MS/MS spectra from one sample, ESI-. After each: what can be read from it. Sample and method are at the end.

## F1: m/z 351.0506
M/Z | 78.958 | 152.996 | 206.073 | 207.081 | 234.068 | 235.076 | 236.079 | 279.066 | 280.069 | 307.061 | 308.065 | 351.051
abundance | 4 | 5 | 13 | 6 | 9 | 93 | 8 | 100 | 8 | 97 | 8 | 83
assignment | - | - | - | - | - | - | - | C17H11O4- | - | C18H11O5- | - | precursor
Annotation?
C19H11O7-; most likely C19H12O7 as [M-H]-. No structure assigned. Energy setting: 27.5.
Possible structures for C19H12O7 [M-H]- (probability): Cc1cc(O)c2c(c1)C(O)OC(=O)C1=C2C(=O)c2cccc(O)c2C1=O: 0.30; Cc1cc(O)c(C2=C(C(=O)O)C(=O)c3c(O)cccc3C2=O)c(C=O)c1: 0.21; O=C1c2c(O)cccc2C(=O)c2c1c(O)cc1c2C(=O)CC(C(=O)O)C1: 0.07; none of these: 0.42

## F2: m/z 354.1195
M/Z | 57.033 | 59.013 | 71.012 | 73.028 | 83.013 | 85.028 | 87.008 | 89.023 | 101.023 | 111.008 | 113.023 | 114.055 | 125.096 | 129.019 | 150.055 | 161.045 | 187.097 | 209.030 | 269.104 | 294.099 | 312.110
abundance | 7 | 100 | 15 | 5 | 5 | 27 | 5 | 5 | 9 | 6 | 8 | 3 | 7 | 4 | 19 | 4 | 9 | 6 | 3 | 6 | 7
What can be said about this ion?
C16H20NO8-; most likely C16H21NO8 as [M-H]-. No structure assigned. Energy setting: 27.5.

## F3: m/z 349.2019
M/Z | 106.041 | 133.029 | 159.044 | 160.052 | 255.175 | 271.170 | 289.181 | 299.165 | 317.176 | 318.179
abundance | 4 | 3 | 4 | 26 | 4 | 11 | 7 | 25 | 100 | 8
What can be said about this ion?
C20H29O5-; most likely C20H30O5 as [M-H]-. No structure assigned. Energy setting: 27.5.

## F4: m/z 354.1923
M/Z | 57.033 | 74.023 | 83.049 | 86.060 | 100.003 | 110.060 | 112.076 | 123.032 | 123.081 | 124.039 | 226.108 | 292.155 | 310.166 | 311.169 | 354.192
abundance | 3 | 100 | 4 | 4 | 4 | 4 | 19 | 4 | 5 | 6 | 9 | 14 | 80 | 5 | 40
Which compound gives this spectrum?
Tentative composition C18H28NO6-. Energy setting: 27.5.

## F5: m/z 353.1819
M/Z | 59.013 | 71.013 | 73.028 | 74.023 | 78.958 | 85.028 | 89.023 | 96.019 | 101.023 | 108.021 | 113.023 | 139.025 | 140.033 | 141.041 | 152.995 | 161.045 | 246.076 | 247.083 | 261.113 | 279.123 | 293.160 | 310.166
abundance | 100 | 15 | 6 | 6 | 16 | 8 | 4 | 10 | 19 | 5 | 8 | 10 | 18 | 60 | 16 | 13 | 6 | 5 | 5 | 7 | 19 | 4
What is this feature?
Tentative composition C15H29O9-. Energy setting: 27.5.

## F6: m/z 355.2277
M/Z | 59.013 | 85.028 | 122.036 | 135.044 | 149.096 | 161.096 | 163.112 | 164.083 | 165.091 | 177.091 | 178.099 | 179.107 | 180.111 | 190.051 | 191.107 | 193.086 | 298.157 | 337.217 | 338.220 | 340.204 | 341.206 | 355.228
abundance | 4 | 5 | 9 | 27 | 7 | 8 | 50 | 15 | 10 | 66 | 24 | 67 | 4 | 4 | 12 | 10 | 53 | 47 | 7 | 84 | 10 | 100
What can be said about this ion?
Mass differences fit H2O to 337.217. Fragments with one fitting formula: 122.036 C5H4N3O-. Energy setting: 27.5.

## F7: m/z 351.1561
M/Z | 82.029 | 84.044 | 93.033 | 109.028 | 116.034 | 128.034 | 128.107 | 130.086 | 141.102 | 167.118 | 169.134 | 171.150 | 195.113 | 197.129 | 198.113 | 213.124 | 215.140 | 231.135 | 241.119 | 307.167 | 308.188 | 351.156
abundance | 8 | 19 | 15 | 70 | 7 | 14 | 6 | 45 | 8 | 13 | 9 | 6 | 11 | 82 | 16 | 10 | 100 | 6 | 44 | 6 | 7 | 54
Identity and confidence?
Tentative composition C17H23N2O6-. Energy setting: 27.5.

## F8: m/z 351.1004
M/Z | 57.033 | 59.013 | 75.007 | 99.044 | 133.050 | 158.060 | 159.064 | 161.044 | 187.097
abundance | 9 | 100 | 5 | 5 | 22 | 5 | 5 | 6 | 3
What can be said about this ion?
Tentative composition C18H20ClO5-. Energy setting: 27.5.

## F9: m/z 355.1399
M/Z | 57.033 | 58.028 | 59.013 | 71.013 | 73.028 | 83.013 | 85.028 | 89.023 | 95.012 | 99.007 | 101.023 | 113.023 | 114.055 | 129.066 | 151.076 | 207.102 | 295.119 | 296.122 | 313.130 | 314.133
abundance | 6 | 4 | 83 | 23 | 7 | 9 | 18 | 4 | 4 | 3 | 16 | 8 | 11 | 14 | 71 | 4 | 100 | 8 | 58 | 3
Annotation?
Ion formula C17H23O8-; adduct and structure open. Energy setting: 27.5.

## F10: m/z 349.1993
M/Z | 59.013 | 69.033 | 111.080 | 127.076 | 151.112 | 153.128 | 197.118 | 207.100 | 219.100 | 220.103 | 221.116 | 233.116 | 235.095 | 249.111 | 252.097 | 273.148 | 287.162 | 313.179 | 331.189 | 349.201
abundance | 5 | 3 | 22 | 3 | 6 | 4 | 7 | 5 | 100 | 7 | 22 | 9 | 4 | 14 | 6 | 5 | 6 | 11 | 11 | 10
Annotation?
Mass differences fit H2O to 331.189, 2 H2O to 313.179. Energy setting: 27.5.

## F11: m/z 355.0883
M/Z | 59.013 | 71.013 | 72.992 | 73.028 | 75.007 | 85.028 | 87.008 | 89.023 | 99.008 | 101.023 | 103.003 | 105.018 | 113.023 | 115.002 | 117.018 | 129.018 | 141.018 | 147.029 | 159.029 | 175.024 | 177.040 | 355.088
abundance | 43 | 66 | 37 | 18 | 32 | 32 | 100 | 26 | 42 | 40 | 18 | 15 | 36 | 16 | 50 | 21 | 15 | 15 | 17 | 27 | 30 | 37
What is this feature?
Ion formula C12H19O12-; adduct and structure open. Energy setting: 27.5.

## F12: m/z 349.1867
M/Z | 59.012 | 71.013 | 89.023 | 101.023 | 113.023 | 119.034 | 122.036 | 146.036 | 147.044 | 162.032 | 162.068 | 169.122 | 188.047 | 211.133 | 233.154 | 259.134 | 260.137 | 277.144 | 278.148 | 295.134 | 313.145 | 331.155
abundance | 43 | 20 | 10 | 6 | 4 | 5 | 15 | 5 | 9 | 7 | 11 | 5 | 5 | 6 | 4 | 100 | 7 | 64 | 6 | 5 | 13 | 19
assignment | - | - | - | - | - | - | - | - | - | - | - | - | - | - | - | C16H19O3- | - | C16H21O4- | - | - | - | -
Identity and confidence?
C16H29O8-; most likely C16H30O8 as [M-H]-. No structure assigned. Energy setting: 27.5.
Possible structures for C16H30O8 [M-H]- (probability): CC(=CCOC1OC(CO)C(O)C(O)C1O)C(O)CCC(C)(C)O: 0.07; p-Menthane-1,2,8-triol 8-glucoside, CC1(O)CCC(C(C)(C)OC2OC(CO)C(O)C(O)C2O)CC1O: 0.06; p-Menthane-2,8,9-triol 2-glucoside, CC1CCC(C(C)(O)CO)CC1OC1OC(CO)C(O)C(O)C1O: 0.04; C=CC(C)(CCC(O)C(C)(C)O)OC1OC(CO)C(O)C(O)C1O: 0.04; p-Menthane-1,7,8-triol 8-glucoside, CC(C)(OC1OC(CO)C(O)C(O)C1O)C1CCC(O)(CO)CC1: 0.03; none of these: 0.76

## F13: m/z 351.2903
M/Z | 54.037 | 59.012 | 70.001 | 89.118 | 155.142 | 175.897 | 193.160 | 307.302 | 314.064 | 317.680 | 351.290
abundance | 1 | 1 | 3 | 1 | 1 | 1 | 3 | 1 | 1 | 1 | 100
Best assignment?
Tentative composition C22H39O3-. Energy setting: 27.5.

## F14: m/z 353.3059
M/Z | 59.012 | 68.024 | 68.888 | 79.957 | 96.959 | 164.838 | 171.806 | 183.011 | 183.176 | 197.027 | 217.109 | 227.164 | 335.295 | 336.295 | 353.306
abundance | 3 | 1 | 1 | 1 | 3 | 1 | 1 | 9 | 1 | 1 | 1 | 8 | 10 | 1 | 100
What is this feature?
Ion formula C22H41O3-; adduct and structure open. Energy setting: 27.5.

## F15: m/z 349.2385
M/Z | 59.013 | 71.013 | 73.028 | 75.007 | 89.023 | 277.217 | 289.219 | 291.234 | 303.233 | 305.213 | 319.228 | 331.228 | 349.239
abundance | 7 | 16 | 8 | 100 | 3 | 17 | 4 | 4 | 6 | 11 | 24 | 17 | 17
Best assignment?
Mass differences fit H2O to 331.228, CH2O to 319.228. Energy setting: 27.5.

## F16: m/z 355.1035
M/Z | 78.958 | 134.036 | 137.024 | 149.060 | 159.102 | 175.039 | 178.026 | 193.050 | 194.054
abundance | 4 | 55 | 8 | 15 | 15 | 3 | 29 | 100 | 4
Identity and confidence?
Tentative composition C16H19O9-. This spectrum alone may not be enough to confirm it. Energy setting: 27.5.

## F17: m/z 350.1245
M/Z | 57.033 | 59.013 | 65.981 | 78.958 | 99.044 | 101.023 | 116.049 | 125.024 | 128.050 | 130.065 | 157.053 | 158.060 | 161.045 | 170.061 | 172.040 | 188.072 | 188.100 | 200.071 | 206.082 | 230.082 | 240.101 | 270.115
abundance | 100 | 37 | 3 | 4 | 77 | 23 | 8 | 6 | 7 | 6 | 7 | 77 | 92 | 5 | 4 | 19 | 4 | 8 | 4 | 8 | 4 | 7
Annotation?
Tentative composition C17H20NO7-. Energy setting: 27.5.

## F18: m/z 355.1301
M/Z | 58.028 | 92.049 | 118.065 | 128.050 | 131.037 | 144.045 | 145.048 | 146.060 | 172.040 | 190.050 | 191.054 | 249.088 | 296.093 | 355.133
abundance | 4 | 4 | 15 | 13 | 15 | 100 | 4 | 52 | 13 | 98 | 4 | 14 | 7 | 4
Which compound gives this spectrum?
No confident match or formula. Energy setting: 27.5.

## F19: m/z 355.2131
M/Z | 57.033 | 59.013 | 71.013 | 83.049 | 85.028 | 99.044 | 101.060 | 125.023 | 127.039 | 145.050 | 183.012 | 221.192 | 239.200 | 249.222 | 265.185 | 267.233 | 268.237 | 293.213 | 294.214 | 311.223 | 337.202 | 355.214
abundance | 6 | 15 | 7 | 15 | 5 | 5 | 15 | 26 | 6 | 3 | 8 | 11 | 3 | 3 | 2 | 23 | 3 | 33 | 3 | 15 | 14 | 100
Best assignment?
Mass differences fit H2O to 337.202, CO2 to 311.223. Energy setting: 27.5.

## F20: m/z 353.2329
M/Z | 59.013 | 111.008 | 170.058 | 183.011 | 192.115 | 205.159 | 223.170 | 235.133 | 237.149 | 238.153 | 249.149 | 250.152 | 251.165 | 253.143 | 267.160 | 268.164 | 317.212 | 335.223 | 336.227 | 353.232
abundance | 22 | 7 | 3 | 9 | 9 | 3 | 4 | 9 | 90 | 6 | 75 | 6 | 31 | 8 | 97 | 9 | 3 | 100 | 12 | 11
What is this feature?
C20H33O5-; most likely C20H34O5 as [M-H]-. No structure assigned. Energy setting: 27.5.

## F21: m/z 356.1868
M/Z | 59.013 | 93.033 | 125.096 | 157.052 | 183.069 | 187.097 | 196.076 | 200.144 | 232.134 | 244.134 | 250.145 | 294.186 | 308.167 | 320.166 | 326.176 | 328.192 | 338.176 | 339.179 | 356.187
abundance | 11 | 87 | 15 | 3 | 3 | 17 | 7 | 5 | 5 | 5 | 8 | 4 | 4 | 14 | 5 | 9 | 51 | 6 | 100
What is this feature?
C21H26NO4-; most likely C21H27NO4 as [M-H]-. No structure assigned. Energy setting: 27.5.

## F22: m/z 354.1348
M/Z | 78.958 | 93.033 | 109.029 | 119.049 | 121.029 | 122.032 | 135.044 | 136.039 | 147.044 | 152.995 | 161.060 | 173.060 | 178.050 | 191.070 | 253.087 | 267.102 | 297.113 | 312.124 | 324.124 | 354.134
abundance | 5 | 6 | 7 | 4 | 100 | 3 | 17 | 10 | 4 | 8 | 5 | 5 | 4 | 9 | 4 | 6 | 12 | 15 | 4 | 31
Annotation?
C20H20NO5-; most likely C20H21NO5 as [M-H]-. No structure assigned. Energy setting: 27.5.

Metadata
Study organism: Cucurbita moschata
Mass spectrometer: Q Exactive
Dataset: Reference metabolome of Cucurbita moschata, several tissues, redundant spectra removed
